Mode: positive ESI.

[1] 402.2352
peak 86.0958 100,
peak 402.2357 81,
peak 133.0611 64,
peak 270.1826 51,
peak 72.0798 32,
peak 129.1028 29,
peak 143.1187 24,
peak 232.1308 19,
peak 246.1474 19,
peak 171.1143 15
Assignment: Ion C17H32N5O6+, likely [M+H]+ of C17H31N5O6; structure open. This scan alone may not settle the call. Confidence 0.83. Eluted at 63 s.
Peaks: 86.0958 C5H12N+ | 129.1028 C6H13N2O+ | 133.0611 C4H9N2O3+ | 143.1187 C7H15N2O+ | 171.1143 C8H15N2O2+ | 232.1308 C9H18N3O4+ | 270.1826 C13H24N3O3+ | 402.2357 C17H32N5O6+ precursor
Structure candidates for C17H31N5O6 [M+H]+, most likely first: CCC(C)C(N)C(=O)NCC(=O)NC(C(=O)NC(CC(N)=O)C(=O)O)C(C)C (in silico) 0.08 | CC(C)CC(N)C(=O)NCC(=O)NC(C(=O)NC(CC(N)=O)C(=O)O)C(C)C (in silico) 0.05 | other 0.87

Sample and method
Organism or sample type: Burkholderia
Acquired on: impact
Strain: Burkholderia cenocepacia J2315
Medium: LB
Extract: solid-phase extraction
Time: 24 h
Project: Burkholderia trimethoprim LB
Keywords: Burkholderia, Trimethoprim
Repository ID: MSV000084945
